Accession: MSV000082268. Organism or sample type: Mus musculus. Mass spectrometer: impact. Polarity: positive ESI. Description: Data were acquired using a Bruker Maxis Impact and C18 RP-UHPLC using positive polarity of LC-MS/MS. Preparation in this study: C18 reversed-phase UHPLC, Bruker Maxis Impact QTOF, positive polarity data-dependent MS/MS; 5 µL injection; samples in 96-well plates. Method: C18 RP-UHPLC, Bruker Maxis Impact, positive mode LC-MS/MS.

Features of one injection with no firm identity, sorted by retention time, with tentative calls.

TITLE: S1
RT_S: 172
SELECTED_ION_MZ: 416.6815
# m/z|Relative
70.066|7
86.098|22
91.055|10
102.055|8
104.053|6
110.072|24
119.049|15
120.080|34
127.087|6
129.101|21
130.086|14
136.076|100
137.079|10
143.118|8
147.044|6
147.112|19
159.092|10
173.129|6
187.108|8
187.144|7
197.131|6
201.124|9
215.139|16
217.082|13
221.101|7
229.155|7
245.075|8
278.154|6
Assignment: Fragments with one fitting formula: 159.092 C10H11N2+, 143.118 C7H15N2O+, 127.087 C6H11N2O+, 110.072 C5H8N3+, 102.055 C4H8NO2+, 91.055 C7H7+, 70.066 C4H8N+.

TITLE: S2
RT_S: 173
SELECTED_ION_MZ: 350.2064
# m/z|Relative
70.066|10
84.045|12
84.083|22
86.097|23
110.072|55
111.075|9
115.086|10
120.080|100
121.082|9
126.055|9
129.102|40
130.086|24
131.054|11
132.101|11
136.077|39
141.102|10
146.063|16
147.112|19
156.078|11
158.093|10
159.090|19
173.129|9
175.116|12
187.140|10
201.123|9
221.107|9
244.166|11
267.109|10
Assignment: Fragments with one fitting formula: 130.086 C6H12NO2+, 126.055 C6H8NO2+, 115.086 C5H11N2O+, 86.097 C5H12N+, 84.045 C4H6NO+.

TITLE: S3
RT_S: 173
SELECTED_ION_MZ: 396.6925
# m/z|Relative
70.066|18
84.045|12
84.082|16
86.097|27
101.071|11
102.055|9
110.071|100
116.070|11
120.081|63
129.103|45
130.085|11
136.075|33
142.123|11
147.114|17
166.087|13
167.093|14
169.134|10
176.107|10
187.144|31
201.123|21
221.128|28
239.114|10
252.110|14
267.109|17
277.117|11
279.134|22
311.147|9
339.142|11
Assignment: Fragments with one fitting formula: 169.134 C9H17N2O+, 166.087 C9H12NO2+, 142.123 C8H16NO+, 116.070 C5H10NO2+, 110.071 C5H8N3+, 102.055 C4H8NO2+, 101.071 C4H9N2O+, 86.097 C5H12N+.

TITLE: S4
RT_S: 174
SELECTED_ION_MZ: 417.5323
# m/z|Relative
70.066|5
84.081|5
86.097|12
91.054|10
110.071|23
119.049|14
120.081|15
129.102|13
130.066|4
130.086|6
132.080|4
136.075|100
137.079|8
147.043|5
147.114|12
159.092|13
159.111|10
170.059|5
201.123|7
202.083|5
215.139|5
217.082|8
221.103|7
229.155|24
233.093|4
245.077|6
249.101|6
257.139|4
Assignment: Fragments with one fitting formula: 159.092 C10H11N2+, 110.071 C5H8N3+, 91.054 C7H7+, 84.081 C5H10N+.

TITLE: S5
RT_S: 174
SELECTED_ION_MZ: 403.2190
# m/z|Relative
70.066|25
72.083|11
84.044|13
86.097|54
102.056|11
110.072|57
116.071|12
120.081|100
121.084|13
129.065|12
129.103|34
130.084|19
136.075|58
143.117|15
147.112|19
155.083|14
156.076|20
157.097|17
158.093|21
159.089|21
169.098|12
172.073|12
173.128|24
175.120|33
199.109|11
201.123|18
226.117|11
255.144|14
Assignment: Candidate ion formulas, none certain: C17H31N4O7+ (75% of fragment height). Fragments with one fitting formula: 169.098 C8H13N2O2+, 158.093 C6H12N3O2+, 157.097 C7H13N2O2+, 147.112 C6H15N2O2+, 129.065 C5H9N2O2+, 116.071 C5H10NO2+, 86.097 C5H12N+, 84.044 C4H6NO+, 70.066 C4H8N+.

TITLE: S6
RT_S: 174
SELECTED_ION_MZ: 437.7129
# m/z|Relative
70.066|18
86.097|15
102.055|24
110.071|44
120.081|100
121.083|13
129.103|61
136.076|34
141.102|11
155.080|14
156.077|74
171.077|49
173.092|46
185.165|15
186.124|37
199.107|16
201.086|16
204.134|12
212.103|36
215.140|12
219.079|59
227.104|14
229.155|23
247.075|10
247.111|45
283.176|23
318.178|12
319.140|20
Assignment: Fragments with one fitting formula: 173.092 C7H13N2O3+, 171.077 C7H11N2O3+, 156.077 C6H10N3O2+, 141.102 C7H13N2O+, 110.071 C5H8N3+, 102.055 C4H8NO2+.

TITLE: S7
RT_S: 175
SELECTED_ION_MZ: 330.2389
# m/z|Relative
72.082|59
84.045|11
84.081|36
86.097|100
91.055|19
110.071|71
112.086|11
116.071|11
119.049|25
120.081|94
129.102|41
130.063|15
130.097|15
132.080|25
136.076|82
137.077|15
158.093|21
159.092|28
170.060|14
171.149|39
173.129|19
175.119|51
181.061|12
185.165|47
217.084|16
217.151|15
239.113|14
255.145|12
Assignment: Ion C16H32N3O4+, likely [M+H]+ of C16H31N3O4; structure open.
Assigned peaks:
- 185.165 = C10H21N2O+
- 181.061 = C8H9N2O3+
- 173.129 = C8H17N2O2+
- 171.149 = C9H19N2O+
- 170.060 = C11H8NO+
- 159.092 = C10H11N2+
- 132.080 = C9H10N+
- 130.097 = C5H12N3O+
- 119.049 = C8H7O+
- 116.071 = C5H10NO2+
- 112.086 = C5H10N3+
- 110.071 = C5H8N3+
- 86.097 = C5H12N+
- 84.081 = C5H10N+
- 84.045 = C4H6NO+
- 72.082 = C4H10N+

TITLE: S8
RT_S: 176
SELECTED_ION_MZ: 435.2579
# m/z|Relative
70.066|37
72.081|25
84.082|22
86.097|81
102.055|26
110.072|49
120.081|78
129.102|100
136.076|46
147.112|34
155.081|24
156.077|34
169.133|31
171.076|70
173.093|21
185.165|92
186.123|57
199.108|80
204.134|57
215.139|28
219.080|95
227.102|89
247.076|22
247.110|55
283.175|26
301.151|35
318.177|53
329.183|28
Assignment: Fragments with one fitting formula: 171.076 C7H11N2O3+, 156.077 C6H10N3O2+, 147.112 C6H15N2O2+, 110.072 C5H8N3+, 102.055 C4H8NO2+, 86.097 C5H12N+, 72.081 C4H10N+.

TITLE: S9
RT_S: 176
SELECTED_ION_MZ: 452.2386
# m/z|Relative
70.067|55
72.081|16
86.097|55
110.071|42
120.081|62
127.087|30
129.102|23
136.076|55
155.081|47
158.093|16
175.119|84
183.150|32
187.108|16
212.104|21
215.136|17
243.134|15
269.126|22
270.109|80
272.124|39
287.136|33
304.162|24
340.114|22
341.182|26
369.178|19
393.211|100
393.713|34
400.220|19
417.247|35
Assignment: Fragments with one fitting formula: 155.081 C7H11N2O2+, 127.087 C6H11N2O+, 110.071 C5H8N3+, 86.097 C5H12N+, 72.081 C4H10N+.

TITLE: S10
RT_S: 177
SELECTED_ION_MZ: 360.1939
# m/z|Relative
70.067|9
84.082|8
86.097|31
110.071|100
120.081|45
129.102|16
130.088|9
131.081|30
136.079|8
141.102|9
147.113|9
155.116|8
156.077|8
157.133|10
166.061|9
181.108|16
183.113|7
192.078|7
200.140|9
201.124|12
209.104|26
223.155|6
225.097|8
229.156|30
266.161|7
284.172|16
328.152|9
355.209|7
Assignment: Ion formula probably C16H30N3O4S+. A better scan would help confirm this.
Assigned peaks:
- 284.172 = C14H24N2O4+•
- 229.156 = C11H21N2O3+
- 209.104 = C11H15NO3+•
- 201.124 = C9H17N2O3+
- 200.140 = C9H18N3O2+
- 183.113 = C9H15N2O2+
- 166.061 = C7H8N3O2+
- 157.133 = C8H17N2O+
- 156.077 = C6H10N3O2+
- 147.113 = C6H15N2O2+
- 141.102 = C7H13N2O+
- 131.081 = C5H11N2O2+
- 110.071 = C5H8N3+
- 86.097 = C5H12N+
- 84.082 = C5H10N+
Chance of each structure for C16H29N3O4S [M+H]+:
- Met-Pro-Ile, CCC(C)C(NC(=O)C1CCCN1C(=O)C(N)CCSC)C(=O)O (16%)
- Met-Pro-Leu, CSCCC(N)C(=O)N1CCCC1C(=O)NC(CC(C)C)C(=O)O (13%)
- none of these (71%)

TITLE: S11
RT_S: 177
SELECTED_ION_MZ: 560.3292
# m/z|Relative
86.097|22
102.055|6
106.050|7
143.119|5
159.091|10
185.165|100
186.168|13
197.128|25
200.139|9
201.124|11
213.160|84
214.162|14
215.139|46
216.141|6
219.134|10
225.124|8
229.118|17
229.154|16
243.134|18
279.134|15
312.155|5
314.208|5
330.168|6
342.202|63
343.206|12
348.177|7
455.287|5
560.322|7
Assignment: Tentatively CCC(C)C(NC(=O)C(NC(=O)C(CC(C)C)NC(=O)C(N)CCC(=O)O)C(C)C)C(=O)NC(CO)C(=O)O or a related isomer (C25H45N5O9, [M+H]+).
Assigned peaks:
- 455.287 = C22H39N4O6+
- 348.177 = C14H26N3O7+
- 342.202 = C16H28N3O5+
- 314.208 = C15H28N3O4+
- 312.155 = C14H22N3O5+
- 279.134 = C14H19N2O4+
- 243.134 = C11H19N2O4+
- 229.154 = C11H21N2O3+
- 229.118 = C10H17N2O4+
- 225.124 = C11H17N2O3+
- 219.134 = C9H19N2O4+
- 215.139 = C10H19N2O3+
- 213.160 = C11H21N2O2+
- 201.124 = C9H17N2O3+
- 200.139 = C9H18N3O2+
- 197.128 = C10H17N2O2+
- 185.165 = C10H21N2O+
- 106.050 = C3H8NO3+
- 102.055 = C4H8NO2+
- 86.097 = C5H12N+

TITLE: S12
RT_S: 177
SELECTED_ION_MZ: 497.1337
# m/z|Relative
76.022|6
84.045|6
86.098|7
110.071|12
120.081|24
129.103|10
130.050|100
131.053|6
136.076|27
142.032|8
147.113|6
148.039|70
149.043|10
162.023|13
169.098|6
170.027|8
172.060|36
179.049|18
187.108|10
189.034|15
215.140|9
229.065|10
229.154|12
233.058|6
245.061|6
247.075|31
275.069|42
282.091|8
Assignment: Ion formula probably C20H25N4O9S+.
Assigned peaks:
- 282.091 = C12H16N3O3S+
- 275.069 = C10H15N2O5S+
- 245.061 = C5H13N2O9+
- 215.140 = C10H19N2O3+
- 187.108 = C8H15N2O3+
- 172.060 = C7H10NO4+
- 170.027 = C7H8NO2S+
- 169.098 = C8H13N2O2+
- 162.023 = C5H8NO3S+
- 148.039 = C8H6NO2+
- 147.113 = C6H15N2O2+
- 142.032 = C6H8NOS+
- 130.050 = C5H8NO3+
- 110.071 = C5H8N3+
- 84.045 = C4H6NO+
- 76.022 = C2H6NS+

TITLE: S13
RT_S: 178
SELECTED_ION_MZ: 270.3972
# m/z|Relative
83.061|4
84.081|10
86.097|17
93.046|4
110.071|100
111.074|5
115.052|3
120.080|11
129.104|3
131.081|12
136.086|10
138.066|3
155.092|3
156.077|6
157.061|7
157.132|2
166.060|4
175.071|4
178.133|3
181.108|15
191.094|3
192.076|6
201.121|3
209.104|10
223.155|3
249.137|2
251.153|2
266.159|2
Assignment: Unassigned.

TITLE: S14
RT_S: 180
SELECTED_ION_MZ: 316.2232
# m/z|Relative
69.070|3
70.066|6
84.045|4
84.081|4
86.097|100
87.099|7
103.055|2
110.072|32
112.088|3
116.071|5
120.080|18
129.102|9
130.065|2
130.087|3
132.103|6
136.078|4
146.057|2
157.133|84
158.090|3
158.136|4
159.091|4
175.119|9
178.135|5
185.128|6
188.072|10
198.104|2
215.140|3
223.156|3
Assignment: Ion C15H30N3O4+, likely [M+H]+ of C15H29N3O4; structure open.
Assigned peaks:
- 185.128 = C9H17N2O2+
- 159.091 = C10H11N2+
- 157.133 = C8H17N2O+
- 116.071 = C5H10NO2+
- 110.072 = C5H8N3+
- 86.097 = C5H12N+
- 84.081 = C5H10N+

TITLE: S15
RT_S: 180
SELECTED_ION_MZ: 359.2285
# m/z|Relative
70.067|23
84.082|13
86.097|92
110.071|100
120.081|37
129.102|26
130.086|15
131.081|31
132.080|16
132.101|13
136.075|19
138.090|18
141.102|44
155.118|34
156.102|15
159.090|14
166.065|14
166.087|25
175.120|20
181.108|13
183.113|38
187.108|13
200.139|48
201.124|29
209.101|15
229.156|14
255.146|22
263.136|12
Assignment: Ion formula probably C16H31N4O5+. A better scan would help confirm this.
Assigned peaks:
- 263.136 = C9H19N4O5+ (C7H12 lost)
- 255.146 = C11H19N4O3+
- 201.124 = C9H17N2O3+
- 200.139 = C9H18N3O2+
- 187.108 = C8H15N2O3+
- 183.113 = C9H15N2O2+
- 166.065 = C12H8N+
- 156.102 = C8H14NO2+
- 155.118 = C8H15N2O+
- 141.102 = C7H13N2O+
- 138.090 = C6H10N4+•
- 132.080 = C9H10N+
- 131.081 = C5H11N2O2+
- 130.086 = C6H12NO2+
- 110.071 = C5H8N3+
- 86.097 = C5H12N+
